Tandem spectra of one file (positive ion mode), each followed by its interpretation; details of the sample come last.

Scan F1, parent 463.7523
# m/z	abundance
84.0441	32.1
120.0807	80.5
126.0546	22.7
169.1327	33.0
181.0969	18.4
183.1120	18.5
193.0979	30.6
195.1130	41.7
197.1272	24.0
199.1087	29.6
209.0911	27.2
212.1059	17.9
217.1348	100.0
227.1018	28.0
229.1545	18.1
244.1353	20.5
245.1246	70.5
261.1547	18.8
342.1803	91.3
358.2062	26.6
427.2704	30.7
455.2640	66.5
No annotation. Retention time: 3.8 min.

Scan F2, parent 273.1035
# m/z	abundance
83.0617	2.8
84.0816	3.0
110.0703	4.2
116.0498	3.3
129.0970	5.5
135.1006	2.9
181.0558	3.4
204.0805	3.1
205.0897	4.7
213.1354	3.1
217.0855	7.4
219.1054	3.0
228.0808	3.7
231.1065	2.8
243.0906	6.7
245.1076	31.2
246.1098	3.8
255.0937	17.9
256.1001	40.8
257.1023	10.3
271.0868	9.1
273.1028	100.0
Likely formula C18H12N2O ([M+H]+, ion C18H13N2O+). (p = 0.86). Retention time: 4.1 min.
Structure candidates for C18H12N2O [M+H]+, most likely first: 5,7-dihydroindolo[2,3-b]carbazol-6-ol, Oc1c2[nH]c3ccccc3c2cc2c1[nH]c1ccccc12, p=0.34; 3-(quinolin-4-ylmethylidene)-1H-indol-2-one, O=C1Nc2ccccc2C1=Cc1ccnc2ccccc12, p=0.08; other, p=0.58
Peak assignments: 116.0498 C8H6N+ loss of C10H7NO; 204.0805 C15H10N+ loss of C3H3NO; 228.0808 C17H10N+ loss of CH3NO; 243.0906 C17H11N2+ loss of CH2O; 245.1076 C17H13N2+ loss of CO; 255.0937 C18H11N2+ loss of H2O; 273.1028 C18H13N2O+ precursor

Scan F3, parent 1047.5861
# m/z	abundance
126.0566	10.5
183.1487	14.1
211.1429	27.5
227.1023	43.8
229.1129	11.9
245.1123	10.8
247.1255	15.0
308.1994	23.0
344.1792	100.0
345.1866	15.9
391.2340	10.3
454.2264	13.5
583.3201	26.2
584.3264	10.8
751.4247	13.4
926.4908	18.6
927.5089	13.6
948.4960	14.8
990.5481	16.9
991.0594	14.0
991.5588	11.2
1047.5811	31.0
Low-mass fragments fit 126.0566 C6H8NO2+. Retention time: 4.6 min.

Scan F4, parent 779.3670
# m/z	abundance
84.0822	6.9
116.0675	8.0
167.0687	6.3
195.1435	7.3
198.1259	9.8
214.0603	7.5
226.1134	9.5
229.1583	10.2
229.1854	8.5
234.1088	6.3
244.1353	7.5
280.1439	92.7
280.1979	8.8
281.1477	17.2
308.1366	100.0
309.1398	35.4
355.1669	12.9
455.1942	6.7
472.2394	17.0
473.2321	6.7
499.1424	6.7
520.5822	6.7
Low-mass fragments fit 84.0822 C5H10N+. Retention time: 5.2 min.

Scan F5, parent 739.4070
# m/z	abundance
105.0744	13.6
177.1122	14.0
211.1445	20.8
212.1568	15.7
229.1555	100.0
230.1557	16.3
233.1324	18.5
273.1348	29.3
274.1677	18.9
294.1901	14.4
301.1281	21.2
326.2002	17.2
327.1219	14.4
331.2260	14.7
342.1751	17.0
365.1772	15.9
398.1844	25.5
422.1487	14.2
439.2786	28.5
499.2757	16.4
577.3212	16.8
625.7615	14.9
Ion formula probably C37H55N8O8+. This scan alone may not settle the call. (p = 0.59). Retention time: 5.4 min.
Peak assignments: 211.1445 C11H19N2O2+; 229.1555 C11H21N2O3+; 230.1557 C15H20NO+; 233.1324 C18H17+; 422.1487 C21H20N5O5+

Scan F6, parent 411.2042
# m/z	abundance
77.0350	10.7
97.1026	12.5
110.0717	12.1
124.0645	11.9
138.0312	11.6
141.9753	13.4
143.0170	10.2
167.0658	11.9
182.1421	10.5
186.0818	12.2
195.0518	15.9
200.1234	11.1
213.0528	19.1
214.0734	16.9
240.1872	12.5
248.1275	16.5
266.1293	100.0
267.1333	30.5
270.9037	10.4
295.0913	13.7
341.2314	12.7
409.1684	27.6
Tentatively CC(C)C(NC(=O)C(NC(=O)c1cc2c(cn1)[nH]c1ccccc12)C(C)C)C(=O)O or a related isomer (C22H26N4O4, [M+H]+). Class: Carboxylic acids and derivatives. This scan alone may not settle the call. (p = 0.67). Retention time: 5.8 min.
Structure candidates for C22H26N4O4 [M+H]+, most likely first: CC(C)C(NC(=O)C(NC(=O)c1cc2c(cn1)[nH]c1ccccc12)C(C)C)C(=O)O, p=0.67; other, p=0.33
Peak assignments: 97.1026 C7H13+; 110.0717 C5H8N3+; 195.0518 C7H7N4O3+; 248.1275 C14H18NO3+ loss of C8H9N3O; 266.1293 C16H16N3O+ loss of C6H11NO3

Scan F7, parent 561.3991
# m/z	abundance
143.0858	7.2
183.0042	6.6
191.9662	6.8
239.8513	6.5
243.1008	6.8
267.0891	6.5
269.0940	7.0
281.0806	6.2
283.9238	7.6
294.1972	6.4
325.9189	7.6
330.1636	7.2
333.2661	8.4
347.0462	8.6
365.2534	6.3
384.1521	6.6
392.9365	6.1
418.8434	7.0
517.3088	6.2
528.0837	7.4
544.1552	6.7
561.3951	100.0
Ion formula probably C28H58NaO9+. Another ion of the same compound would help confirm this. Retention time: 7.3 min.

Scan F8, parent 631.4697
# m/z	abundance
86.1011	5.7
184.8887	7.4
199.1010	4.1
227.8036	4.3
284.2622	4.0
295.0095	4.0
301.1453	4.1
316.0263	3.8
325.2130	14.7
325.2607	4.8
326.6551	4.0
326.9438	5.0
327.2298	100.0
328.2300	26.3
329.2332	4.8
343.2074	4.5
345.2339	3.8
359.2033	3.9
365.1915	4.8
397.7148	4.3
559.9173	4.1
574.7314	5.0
Ion formula probably C40H64NaO4+. This scan alone may not settle the call. (p = 0.70). Retention time: 7.5 min.
Peak assignments: 301.1453 C18H21O4+

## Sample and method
Source given for the study: environmental samples
MS platform: maXis
Preparation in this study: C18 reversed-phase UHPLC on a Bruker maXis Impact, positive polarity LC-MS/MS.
Setting: cave
Material: bacterial isolate
Project: Cave Bacteria Metabolic Profiling
